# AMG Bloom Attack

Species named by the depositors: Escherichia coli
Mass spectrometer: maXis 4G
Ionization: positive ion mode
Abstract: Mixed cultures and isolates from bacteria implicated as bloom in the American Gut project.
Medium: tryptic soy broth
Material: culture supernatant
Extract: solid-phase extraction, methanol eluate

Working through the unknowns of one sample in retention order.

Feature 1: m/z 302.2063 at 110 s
157.132 999 C8H17N2O+ loss of C6H11NO3
86.095 624 C5H12N+
185.127 311 C9H17N2O2+ loss of C5H11NO2
116.069 136 C5H10NO2+ loss of C9H18N2O2
158.135 96
231.170 76 C11H23N2O3+ loss of C3H5NO
110.069 63
186.133 45
Assignment: Tentatively Ala-Ile-Val, CCC(C)C(NC(=O)C(C)N)C(=O)NC(C(=O)O)C(C)C or a related isomer (C14H27N3O4, [M+H]+).
Structure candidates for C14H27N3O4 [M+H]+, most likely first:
Ala-Ile-Val, CCC(C)C(NC(=O)C(C)N)C(=O)NC(C(=O)O)C(C)C (0.55)
Ala-Leu-Val, CC(C)CC(NC(=O)C(C)N)C(=O)NC(C(=O)O)C(C)C (0.06)
other (0.39)

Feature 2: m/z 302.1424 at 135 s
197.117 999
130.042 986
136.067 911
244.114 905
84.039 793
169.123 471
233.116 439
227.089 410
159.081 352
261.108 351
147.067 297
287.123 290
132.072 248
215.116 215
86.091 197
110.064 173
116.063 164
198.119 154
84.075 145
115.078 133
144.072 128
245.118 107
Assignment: Low-mass fragments fit 169.123 C10H17O2+. Formula: undetermined. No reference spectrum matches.

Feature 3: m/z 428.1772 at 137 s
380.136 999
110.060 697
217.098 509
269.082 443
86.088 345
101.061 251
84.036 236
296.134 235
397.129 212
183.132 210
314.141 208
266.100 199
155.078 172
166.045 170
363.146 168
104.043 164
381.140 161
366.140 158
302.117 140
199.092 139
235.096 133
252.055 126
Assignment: Neutral losses: C5H8O4 to 296.134. Low-mass fragments fit 101.061 C5H9O2+. Formula: undetermined. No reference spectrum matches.

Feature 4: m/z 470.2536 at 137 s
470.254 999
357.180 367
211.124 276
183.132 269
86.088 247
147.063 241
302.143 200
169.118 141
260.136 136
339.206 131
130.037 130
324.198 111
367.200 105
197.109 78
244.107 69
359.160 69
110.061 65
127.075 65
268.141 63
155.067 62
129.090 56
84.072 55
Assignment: Neutral losses: C6H10O4 to 324.198. Low-mass fragments fit 110.061 C6H8NO+. Formula: undetermined. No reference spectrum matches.

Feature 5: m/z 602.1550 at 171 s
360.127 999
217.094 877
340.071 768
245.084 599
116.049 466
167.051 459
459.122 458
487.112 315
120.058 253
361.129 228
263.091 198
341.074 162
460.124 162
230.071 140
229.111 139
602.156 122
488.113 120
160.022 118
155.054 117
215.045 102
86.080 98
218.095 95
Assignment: Formula candidates: C25H32NO14S+ 0.17. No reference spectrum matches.

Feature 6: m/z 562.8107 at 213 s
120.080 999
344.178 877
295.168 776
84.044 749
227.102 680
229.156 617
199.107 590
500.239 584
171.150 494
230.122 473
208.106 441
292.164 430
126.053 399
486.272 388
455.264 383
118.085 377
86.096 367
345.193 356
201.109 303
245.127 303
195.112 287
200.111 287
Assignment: Low-mass fragments fit 118.085 C5H12NO2+, 86.096 C5H12N+, 84.044 C4H6NO+. Formula: undetermined. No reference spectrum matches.
